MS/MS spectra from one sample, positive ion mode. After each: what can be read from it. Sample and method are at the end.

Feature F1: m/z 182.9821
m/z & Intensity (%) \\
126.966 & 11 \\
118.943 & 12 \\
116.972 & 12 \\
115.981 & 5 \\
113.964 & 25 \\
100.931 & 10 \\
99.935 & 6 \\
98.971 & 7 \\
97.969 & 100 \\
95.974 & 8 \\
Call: Likely inorganic or metal-containing ion. Retention 515 s.

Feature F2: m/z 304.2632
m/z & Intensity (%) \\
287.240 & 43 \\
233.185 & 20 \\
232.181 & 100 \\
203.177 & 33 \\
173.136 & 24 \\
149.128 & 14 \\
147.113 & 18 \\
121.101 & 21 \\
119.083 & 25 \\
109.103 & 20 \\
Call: Tentative composition C20H34NO+. Some main peaks are unassigned, so the spectrum may be mixed. Retention 506 s.

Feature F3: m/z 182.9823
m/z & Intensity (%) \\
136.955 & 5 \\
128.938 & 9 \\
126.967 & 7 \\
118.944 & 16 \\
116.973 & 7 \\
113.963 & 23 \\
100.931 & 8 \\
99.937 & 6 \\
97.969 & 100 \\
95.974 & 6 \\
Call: Likely inorganic or metal-containing ion. Retention 474 s.

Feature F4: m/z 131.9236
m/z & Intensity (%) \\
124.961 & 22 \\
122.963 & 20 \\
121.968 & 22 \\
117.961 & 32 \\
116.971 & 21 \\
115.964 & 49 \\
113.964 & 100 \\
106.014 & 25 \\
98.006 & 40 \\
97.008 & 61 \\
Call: Likely inorganic or metal-containing ion. Retention 516 s.

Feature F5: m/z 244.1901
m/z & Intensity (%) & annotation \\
156.177 & 27 &  \\
131.084 & 30 & C10H11+ \\
121.100 & 64 & C9H13+ \\
114.956 & 33 &  \\
111.082 & 36 & C7H11O+ \\
110.095 & 29 &  \\
107.083 & 44 &  \\
100.075 & 57 &  \\
97.100 & 100 & C7H13+ \\
95.086 & 88 & C7H11+ \\
Call: Tentative composition C13H26NO3+. Retention 450 s.

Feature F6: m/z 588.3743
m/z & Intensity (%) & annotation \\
409.214 & 15 &  \\
359.214 & 15 & C17H31N2O6+ \\
358.207 & 32 & C15H28N5O5+ \\
324.234 & 22 &  \\
245.126 & 100 &  \\
217.131 & 49 &  \\
211.146 & 47 &  \\
188.067 & 14 & C6H10N3O4+ \\
183.152 & 32 &  \\
120.083 & 26 & C8H10N+ \\
Call: Tentative composition C31H50N5O6+. Retention 384 s.
Structure candidates for C31H49N5O6 [M+H]+, most likely first: 0.06 CCC(C)C(NC(=O)C(NC(=O)C1CCCN1C(=O)C(N)Cc1ccccc1)C(C)CC)C(=O)NC(C(=O)O)C(C)C; 0.04 CCC(C)C(NC(=O)C1CCCN1C(=O)C(N)Cc1ccccc1)C(=O)NC(CC(C)C)C(=O)NC(C(=O)O)C(C)C; 0.90 none of these

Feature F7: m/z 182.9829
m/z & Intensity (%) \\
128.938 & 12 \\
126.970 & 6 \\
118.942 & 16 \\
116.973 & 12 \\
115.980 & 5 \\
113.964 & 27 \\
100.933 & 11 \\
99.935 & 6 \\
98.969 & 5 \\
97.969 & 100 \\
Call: Likely inorganic or metal-containing ion. Retention 518 s.

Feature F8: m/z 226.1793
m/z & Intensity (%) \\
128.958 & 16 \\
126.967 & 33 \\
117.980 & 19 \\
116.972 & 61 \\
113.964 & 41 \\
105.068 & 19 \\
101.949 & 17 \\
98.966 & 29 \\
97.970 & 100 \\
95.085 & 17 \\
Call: Tentative composition C13H24NO2+. Another ion of the same compound would help confirm this. Some main peaks are unassigned, so the spectrum may be mixed. Retention 449 s.

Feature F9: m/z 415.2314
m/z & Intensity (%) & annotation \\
318.181 & 13 & C17H24N3O3+ \\
211.141 & 7 & C6H19N4O4+ \\
206.095 & 17 & C15H12N+ \\
205.094 & 29 & C6H13N4O4+ \\
188.070 & 63 & C11H10NO2+ \\
184.150 & 21 &  \\
183.148 & 100 & C10H19N2O+ \\
159.092 & 10 & C10H11N2+ \\
132.076 & 12 & C4H10N3O2+ \\
114.095 & 8 &  \\
Call: Tentatively CC(C)CC(NC(=O)C1CCCN1)C(=O)NC(Cc1c[nH]c2ccccc12)C(=O)O or a related isomer (C22H30N4O4, [M+H]+). This scan alone may not settle the call. Retention 327 s.
Structure candidates for C22H30N4O4 [M+H]+, most likely first: 0.25 CC(C)CC(NC(=O)C1CCCN1)C(=O)NC(Cc1c[nH]c2ccccc12)C(=O)O; 0.18 CCC(C)C(NC(=O)C1CCCN1)C(=O)NC(Cc1c[nH]c2ccccc12)C(=O)O; 0.57 none of these

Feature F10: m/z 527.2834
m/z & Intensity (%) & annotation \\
281.149 & 18 &  \\
248.149 & 10 &  \\
247.143 & 51 & C14H19N2O2+ \\
220.151 & 14 &  \\
219.149 & 100 & C13H19N2O+ \\
199.144 & 10 & C10H19N2O2+ \\
182.081 & 19 & C9H12NO3+ \\
171.149 & 14 & C9H19N2O+ \\
121.085 & 5 &  \\
120.081 & 67 & C8H10N+ \\
Call: Tentatively Bilaid B, CC(C)C(NC(=O)C(N)Cc1ccccc1)C(=O)NC(C(=O)NC(Cc1ccc(O)cc1)C(=O)O)C(C)C or a related isomer (C28H38N4O6, [M+H]+). Retention 393 s.
Structure candidates for C28H38N4O6 [M+H]+, most likely first: 0.63 Bilaid B, CC(C)C(NC(=O)C(N)Cc1ccccc1)C(=O)NC(C(=O)NC(Cc1ccc(O)cc1)C(=O)O)C(C)C; 0.37 none of these

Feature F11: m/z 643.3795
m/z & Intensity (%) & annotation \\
342.240 & 71 &  \\
302.147 & 29 &  \\
284.135 & 24 & C11H18N5O4+ \\
245.185 & 36 & C12H25N2O3+ \\
211.145 & 100 & C11H19N2O2+ \\
184.154 & 17 &  \\
183.148 & 89 & C10H19N2O+ \\
155.079 & 67 &  \\
127.086 & 24 & C6H11N2O+ \\
120.080 & 23 & C8H10N+ \\
Call: Ion C33H51N6O7+, likely [M+H]+ of C33H50N6O7; structure open. Likely class: Polypeptides. Retention 390 s.
Structure candidates for C33H50N6O7 [M+H]+, most likely first: 0.09 CCC(C)C(NC(=O)C(NC(=O)C1CCCN1C(=O)C(Cc1ccccc1)NC(=O)C1CCCN1C(=O)CN)C(C)CC)C(=O)O; 0.03 CCC(C)C(NC(=O)C1CCCN1C(=O)C(Cc1ccccc1)NC(=O)C1CCCN1C(=O)CN)C(=O)NC(CC(C)C)C(=O)O; 0.88 none of these

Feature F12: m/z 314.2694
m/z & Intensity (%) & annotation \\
225.046 & 16 &  \\
172.133 & 51 & C9H18NO2+ \\
155.126 & 19 &  \\
154.123 & 100 & C9H16NO+ \\
142.158 & 15 & C9H20N+ \\
135.127 & 13 &  \\
111.116 & 16 & C8H15+ \\
109.100 & 29 & C8H13+ \\
95.099 & 16 &  \\
95.088 & 13 &  \\
Call: Tentative composition C18H36NO3+. Retention 486 s.

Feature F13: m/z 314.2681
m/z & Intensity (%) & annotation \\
226.047 & 10 &  \\
225.050 & 12 &  \\
187.003 & 10 &  \\
158.118 & 36 & C8H16NO2+ \\
141.113 & 18 &  \\
140.107 & 100 & C8H14NO+ \\
123.080 & 19 & C8H11O+ \\
112.119 & 10 &  \\
97.100 & 41 & C7H13+ \\
95.086 & 49 & C7H11+ \\
Call: Tentative composition C18H36NO3+. Retention 499 s.

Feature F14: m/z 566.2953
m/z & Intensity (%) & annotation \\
286.152 & 32 &  \\
259.163 & 19 &  \\
258.161 & 100 & C15H20N3O+ \\
241.135 & 31 & C15H17N2O+ \\
187.084 & 18 &  \\
186.126 & 17 & C13H16N+ \\
171.150 & 11 & C9H19N2O+ \\
170.059 & 14 &  \\
159.092 & 25 & C10H11N2+ \\
130.065 & 11 & C9H8N+ \\
Call: Tentatively Psegynamide C, CC(C)C(NC(=O)C(N)Cc1c[nH]c2ccccc12)C(=O)NC(C(=O)NC(Cc1ccc(O)cc1)C(=O)O)C(C)C or a related isomer (C30H39N5O6, [M+H]+). This scan alone may not settle the call. Retention 401 s.
Structure candidates for C30H39N5O6 [M+H]+, most likely first: 0.31 Psegynamide C, CC(C)C(NC(=O)C(N)Cc1c[nH]c2ccccc12)C(=O)NC(C(=O)NC(Cc1ccc(O)cc1)C(=O)O)C(C)C; 0.69 none of these

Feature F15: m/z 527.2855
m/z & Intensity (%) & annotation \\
281.147 & 14 &  \\
248.148 & 9 &  \\
247.145 & 48 & C14H19N2O2+ \\
220.151 & 16 &  \\
219.149 & 100 & C13H19N2O+ \\
199.145 & 16 & C10H19N2O2+ \\
182.079 & 19 &  \\
171.147 & 12 &  \\
121.084 & 8 &  \\
120.081 & 67 & C8H10N+ \\
Call: Tentatively Bilaid B, CC(C)C(NC(=O)C(N)Cc1ccccc1)C(=O)NC(C(=O)NC(Cc1ccc(O)cc1)C(=O)O)C(C)C or a related isomer (C28H38N4O6, [M+H]+). Likely class: Carboxylic acids and derivatives. Retention 392 s.
Structure candidates for C28H38N4O6 [M+H]+, most likely first: 0.61 Bilaid B, CC(C)C(NC(=O)C(N)Cc1ccccc1)C(=O)NC(C(=O)NC(Cc1ccc(O)cc1)C(=O)O)C(C)C; 0.39 none of these

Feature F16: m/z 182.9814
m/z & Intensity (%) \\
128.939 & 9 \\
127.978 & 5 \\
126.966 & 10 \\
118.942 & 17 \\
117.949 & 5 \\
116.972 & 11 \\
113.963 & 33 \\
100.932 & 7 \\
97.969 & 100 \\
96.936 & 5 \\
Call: Likely inorganic or metal-containing ion. Retention 532 s.

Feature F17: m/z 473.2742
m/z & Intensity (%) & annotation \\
279.171 & 24 & C15H23N2O3+ \\
263.130 & 22 & C15H19O4+ \\
245.128 & 45 & C14H17N2O2+ \\
229.155 & 100 & C11H21N2O3+ \\
217.131 & 85 &  \\
183.151 & 23 & C10H19N2O+ \\
126.058 & 20 &  \\
120.082 & 51 & C8H10N+ \\
116.071 & 24 & C5H10NO2+ \\
98.061 & 19 & C5H8NO+ \\
Call: Tentative composition C25H37N4O5+. This scan alone may not settle the call. Retention 332 s.

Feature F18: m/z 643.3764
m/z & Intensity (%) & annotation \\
399.203 & 20 &  \\
343.239 & 17 &  \\
342.237 & 75 &  \\
284.139 & 17 & C16H18N3O2+ \\
245.185 & 22 & C12H25N2O3+ \\
212.147 & 16 &  \\
211.144 & 84 & C11H19N2O2+ \\
183.149 & 100 & C10H19N2O+ \\
155.081 & 63 & C7H11N2O2+ \\
127.086 & 24 & C6H11N2O+ \\
Call: Tentatively CCC(C)C(NC(=O)C1CCCN1C(=O)C(Cc1ccccc1)NC(=O)C1CCCN1C(=O)CN)C(=O)NC(CC(C)C)C(=O)O or a related isomer (C33H50N6O7, [M+H]+). Likely class: Polypeptides. Retention 392 s.
Structure candidates for C33H50N6O7 [M+H]+, most likely first: 0.09 CCC(C)C(NC(=O)C(NC(=O)C1CCCN1C(=O)C(Cc1ccccc1)NC(=O)C1CCCN1C(=O)CN)C(C)CC)C(=O)O; 0.03 CCC(C)C(NC(=O)C1CCCN1C(=O)C(Cc1ccccc1)NC(=O)C1CCCN1C(=O)CN)C(=O)NC(CC(C)C)C(=O)O; 0.88 none of these

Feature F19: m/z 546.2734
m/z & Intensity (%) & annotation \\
415.244 & 39 &  \\
342.186 & 56 &  \\
318.180 & 22 &  \\
229.105 & 54 &  \\
211.145 & 100 & C11H19N2O2+ \\
205.092 & 29 & C6H13N4O4+ \\
201.106 & 60 & C9H17N2OS+ \\
183.149 & 97 & C10H19N2O+ \\
116.071 & 22 & C5H10NO2+ \\
104.053 & 64 & C4H10NS+ \\
Call: Tentative composition C27H40N5O5S+. Retention 364 s.

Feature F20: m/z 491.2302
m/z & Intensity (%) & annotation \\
376.167 & 40 &  \\
328.167 & 24 &  \\
263.137 & 31 &  \\
245.128 & 37 & C14H17N2O2+ \\
229.097 & 33 &  \\
217.133 & 58 & C13H17N2O+ \\
201.110 & 19 &  \\
120.080 & 100 & C8H10N+ \\
116.070 & 55 & C5H10NO2+ \\
104.052 & 51 & C4H10NS+ \\
Call: Tentative composition C24H35N4O5S+. Retention 318 s.
Structure candidates for C24H34N4O5S [M+H]+, most likely first: 0.11 CSCCC(N)C(=O)N1CCCC1C(=O)NC(Cc1ccccc1)C(=O)N1CCCC1C(=O)O (in silico); 0.89 none of these

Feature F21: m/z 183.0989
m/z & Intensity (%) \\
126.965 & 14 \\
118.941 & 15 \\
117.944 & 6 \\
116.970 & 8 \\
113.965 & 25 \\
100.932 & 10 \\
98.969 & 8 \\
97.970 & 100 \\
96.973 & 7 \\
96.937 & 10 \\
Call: Likely inorganic or metal-containing ion. This scan alone may not settle the call. Retention 403 s.

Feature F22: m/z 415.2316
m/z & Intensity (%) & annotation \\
211.141 & 16 & C6H19N4O4+ \\
206.102 & 7 &  \\
205.095 & 33 &  \\
189.069 & 13 & C15H9+ \\
188.071 & 61 & C11H10NO2+ \\
184.149 & 9 &  \\
183.148 & 100 & C10H19N2O+ \\
159.089 & 14 &  \\
141.097 & 7 &  \\
132.080 & 8 & C9H10N+ \\
Call: Tentatively CC(C)CC(NC(=O)C1CCCN1)C(=O)NC(Cc1c[nH]c2ccccc12)C(=O)O or a related isomer (C22H30N4O4, [M+H]+). Retention 327 s.
Structure candidates for C22H30N4O4 [M+H]+, most likely first: 0.27 CC(C)CC(NC(=O)C1CCCN1)C(=O)NC(Cc1c[nH]c2ccccc12)C(=O)O; 0.20 CCC(C)C(NC(=O)C1CCCN1)C(=O)NC(Cc1c[nH]c2ccccc12)C(=O)O; 0.53 none of these

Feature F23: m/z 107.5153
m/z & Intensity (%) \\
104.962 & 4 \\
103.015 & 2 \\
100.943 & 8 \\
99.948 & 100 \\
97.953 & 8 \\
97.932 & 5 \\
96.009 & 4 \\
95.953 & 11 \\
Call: Likely inorganic or metal-containing ion. Retention 514 s.

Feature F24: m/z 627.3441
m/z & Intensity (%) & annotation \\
484.304 & 58 &  \\
480.279 & 33 &  \\
365.219 & 86 &  \\
337.221 & 100 &  \\
268.165 & 32 & C13H22N3O3+ \\
240.169 & 39 &  \\
217.133 & 56 & C13H17N2O+ \\
183.151 & 55 & C10H19N2O+ \\
155.080 & 80 &  \\
120.081 & 36 & C8H10N+ \\
Call: Ion C32H47N6O7+, likely [M+H]+ of C32H46N6O7; structure open. Retention 328 s.
Structure candidates for C32H46N6O7 [M+H]+, most likely first: 0.07 CCC(C)C(NC(=O)C1CCCN1C(=O)CNC(=O)C1CCCN1C(=O)C(N)Cc1ccccc1)C(=O)N1CCCC1C(=O)O (in silico); 0.05 CC(C)CC(NC(=O)C1CCCN1C(=O)CNC(=O)C1CCCN1C(=O)C(N)Cc1ccccc1)C(=O)N1CCCC1C(=O)O (in silico); 0.88 none of these

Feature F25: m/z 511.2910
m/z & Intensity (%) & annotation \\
265.155 & 15 & C14H21N2O3+ \\
248.149 & 7 &  \\
247.145 & 51 & C14H19N2O2+ \\
220.154 & 17 &  \\
219.149 & 100 & C13H19N2O+ \\
199.143 & 8 & C10H19N2O2+ \\
171.147 & 9 & C9H19N2O+ \\
166.087 & 17 & C9H12NO2+ \\
121.083 & 4 &  \\
120.081 & 69 & C8H10N+ \\
Call: Tentatively Bilaid A, CC(C)C(NC(=O)C(N)Cc1ccccc1)C(=O)NC(C(=O)NC(Cc1ccccc1)C(=O)O)C(C)C or a related isomer (C28H38N4O5, [M+H]+). Retention 461 s.
Structure candidates for C28H38N4O5 [M+H]+, most likely first: 0.70 Bilaid A, CC(C)C(NC(=O)C(N)Cc1ccccc1)C(=O)NC(C(=O)NC(Cc1ccccc1)C(=O)O)C(C)C; 0.30 none of these

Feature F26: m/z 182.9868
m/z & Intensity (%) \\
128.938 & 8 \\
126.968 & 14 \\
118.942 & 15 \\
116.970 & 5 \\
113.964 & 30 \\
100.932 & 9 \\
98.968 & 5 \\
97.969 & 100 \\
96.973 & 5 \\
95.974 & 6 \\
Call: Likely inorganic or metal-containing ion. Retention 501 s.

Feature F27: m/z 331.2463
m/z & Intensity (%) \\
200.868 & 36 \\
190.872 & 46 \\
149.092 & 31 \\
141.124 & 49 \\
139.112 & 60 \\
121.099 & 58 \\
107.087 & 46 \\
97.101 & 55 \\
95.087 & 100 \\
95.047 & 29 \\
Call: Tentative composition C18H35O5+. This scan alone may not settle the call. Some main peaks are unassigned, so the spectrum may be mixed. Retention 495 s.

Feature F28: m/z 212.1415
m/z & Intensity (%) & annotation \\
196.112 & 27 & C14H14N+ \\
190.936 & 10 &  \\
181.101 & 29 & C14H13+ \\
180.093 & 100 &  \\
179.085 & 15 &  \\
167.956 & 11 &  \\
165.068 & 62 &  \\
149.940 & 39 &  \\
131.931 & 84 &  \\
119.087 & 55 & C9H11+ \\
Call: Tentative composition C15H18N+. This scan alone may not settle the call. Retention 426 s.

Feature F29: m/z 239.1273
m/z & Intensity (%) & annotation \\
223.922 & 8 &  \\
180.903 & 7 &  \\
131.969 & 8 &  \\
130.972 & 14 &  \\
128.949 & 11 &  \\
113.963 & 9 &  \\
112.952 & 15 &  \\
107.043 & 9 &  \\
105.034 & 100 & C7H5O+ \\
95.049 & 19 & C6H7O+ \\
Call: Tentative composition C13H19O4+. Retention 448 s.

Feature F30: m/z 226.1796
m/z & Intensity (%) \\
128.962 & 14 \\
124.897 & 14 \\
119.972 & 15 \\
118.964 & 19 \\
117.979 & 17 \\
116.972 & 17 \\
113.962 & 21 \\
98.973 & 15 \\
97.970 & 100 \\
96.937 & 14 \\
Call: Tentative composition C13H24NO2+. Another ion of the same compound would help confirm this. Some main peaks are unassigned, so the spectrum may be mixed. Retention 450 s.

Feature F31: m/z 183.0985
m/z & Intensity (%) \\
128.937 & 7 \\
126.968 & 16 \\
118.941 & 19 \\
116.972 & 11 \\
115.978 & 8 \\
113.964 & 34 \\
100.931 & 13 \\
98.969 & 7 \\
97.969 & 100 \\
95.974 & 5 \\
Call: Likely inorganic or metal-containing ion. Retention 401 s.

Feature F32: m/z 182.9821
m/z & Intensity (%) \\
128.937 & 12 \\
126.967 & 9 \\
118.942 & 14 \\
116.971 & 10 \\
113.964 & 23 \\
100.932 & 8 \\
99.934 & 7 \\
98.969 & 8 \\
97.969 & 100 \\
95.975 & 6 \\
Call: Likely inorganic or metal-containing ion. Retention 482 s.

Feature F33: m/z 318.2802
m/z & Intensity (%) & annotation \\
236.836 & 10 &  \\
220.177 & 20 &  \\
219.175 & 100 & C15H23O+ \\
210.858 & 9 &  \\
208.849 & 13 &  \\
203.148 & 11 &  \\
198.857 & 10 &  \\
162.835 & 11 &  \\
107.047 & 10 &  \\
100.111 & 16 & C6H14N+ \\
Call: Tentative composition C21H36NO+. Retention 536 s.

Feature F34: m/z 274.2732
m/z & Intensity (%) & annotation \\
274.272 & 100 & C16H36NO2+ precursor \\
257.266 & 9 &  \\
256.268 & 25 &  \\
230.248 & 12 & C14H32NO+ \\
212.238 & 11 & C14H30N+ \\
173.133 & 4 &  \\
139.039 & 5 &  \\
107.090 & 5 &  \\
106.086 & 88 & C4H12NO2+ \\
102.090 & 41 & C5H12NO+ \\
Call: Tentative composition C16H36NO2+. Retention 531 s.
Structure candidates, most likely first: 0.30 Palmitic acid, CCCCCCCCCCCCCCCC(=O)O as [M+NH4]+; 0.14 Lauryldiethanolamine, CCCCCCCCCCCCN(CCO)CCO as [M+H]+; 0.56 none of these

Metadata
Organism or sample type: Penicillium solitum
Mass spectrometer: compact
Preparation in this study: Cultures grown on Cheese Curd Agar, extracted with acetonitrile, analysed by LC-MS/MS on a Bruker compact instrument.
Study design: Wild type and laeA regulator mutant Penicillium solitum were grown on cheese curd agar and extracted with acetonitrile. The design compares the secondary metabolite profiles of the mutant with wild type, with an uninoculated agar control.
Sample metadata: medium: Cheese Curd Agar; extract: acetonitrile; method: LC-MS/MS, Bruker compact; genotype: laeA knockout
Title: 20200304 WT laeA P.solitum extracts
